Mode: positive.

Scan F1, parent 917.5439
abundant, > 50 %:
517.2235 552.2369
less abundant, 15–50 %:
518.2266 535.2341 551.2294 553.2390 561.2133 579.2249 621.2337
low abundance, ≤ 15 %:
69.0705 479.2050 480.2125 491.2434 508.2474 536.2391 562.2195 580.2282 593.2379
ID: Small ions: 69.0705 C5H9+. No formula scored well. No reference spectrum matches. RT = 10.9 min

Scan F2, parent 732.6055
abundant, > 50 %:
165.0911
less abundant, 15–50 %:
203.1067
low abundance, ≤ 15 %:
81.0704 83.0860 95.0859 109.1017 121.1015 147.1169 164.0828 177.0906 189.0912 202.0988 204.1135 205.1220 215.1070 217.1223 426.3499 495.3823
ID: Small ions: 147.1169 C11H15+, 109.1017 C8H13+, 95.0859 C7H11+, 83.0860 C6H11+, 81.0704 C6H9+. No formula scored well. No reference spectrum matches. RT = 10.9 min

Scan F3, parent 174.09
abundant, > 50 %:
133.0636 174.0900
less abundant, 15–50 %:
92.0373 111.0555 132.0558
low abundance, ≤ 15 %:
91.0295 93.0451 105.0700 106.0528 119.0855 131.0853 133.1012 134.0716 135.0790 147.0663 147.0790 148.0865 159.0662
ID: Small ions: 134.0716 C7H8N3+, 132.0558 C7H6N3+, 119.0855 C9H11+, 105.0700 C8H9+. No formula scored well. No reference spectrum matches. RT = 10.9 min

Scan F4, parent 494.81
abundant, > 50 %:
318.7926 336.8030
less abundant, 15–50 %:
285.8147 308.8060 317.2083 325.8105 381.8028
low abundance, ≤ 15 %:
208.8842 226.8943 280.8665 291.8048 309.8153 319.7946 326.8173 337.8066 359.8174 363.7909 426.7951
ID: Likely inorganic or metal-containing ion. RT = 10.9 min

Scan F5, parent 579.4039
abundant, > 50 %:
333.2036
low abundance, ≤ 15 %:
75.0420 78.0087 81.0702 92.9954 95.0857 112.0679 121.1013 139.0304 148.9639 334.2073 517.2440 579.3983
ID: Small ions: 95.0857 C7H11+, 81.0702 C6H9+. No formula scored well. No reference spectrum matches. RT = 10.9 min

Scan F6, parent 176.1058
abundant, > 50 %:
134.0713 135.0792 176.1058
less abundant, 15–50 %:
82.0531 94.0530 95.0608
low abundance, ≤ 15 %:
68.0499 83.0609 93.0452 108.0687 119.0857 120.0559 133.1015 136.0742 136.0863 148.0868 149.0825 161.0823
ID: Small ions: 161.0823 C8H9N4+, 149.0825 C7H9N4+, 148.0868 C8H10N3+, 134.0713 C7H8N3+, 120.0559 C6H6N3+, 119.0857 C9H11+, 68.0499 C4H6N+. No formula scored well. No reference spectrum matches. RT = 10.9 min

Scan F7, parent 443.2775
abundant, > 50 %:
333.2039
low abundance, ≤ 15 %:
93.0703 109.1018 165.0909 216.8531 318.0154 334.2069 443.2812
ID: Small ions: 109.1018 C8H13+, 93.0703 C7H9+. No formula scored well. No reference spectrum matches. RT = 10.9 min

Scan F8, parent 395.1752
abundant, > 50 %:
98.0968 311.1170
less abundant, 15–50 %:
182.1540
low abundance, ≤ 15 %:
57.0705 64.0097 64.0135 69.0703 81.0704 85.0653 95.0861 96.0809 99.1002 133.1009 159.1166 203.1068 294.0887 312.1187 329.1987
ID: Small ions: 98.0968 C6H12N+. No formula scored well. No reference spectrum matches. RT = 10.9 min

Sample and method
Sample origin: Euphorbiaceae
MS platform: Q-Exactive Plus
Preparation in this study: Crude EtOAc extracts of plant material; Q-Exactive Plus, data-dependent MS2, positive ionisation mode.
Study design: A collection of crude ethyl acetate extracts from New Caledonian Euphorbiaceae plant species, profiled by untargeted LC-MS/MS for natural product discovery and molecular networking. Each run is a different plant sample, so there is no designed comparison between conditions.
Method: Q-Exactive Plus, ddMS2, positive mode
Material: plant crude extract
Extract: ethyl acetate
Setting: New Caledonia
Title: New Caledonian Euphorbiaceae part1
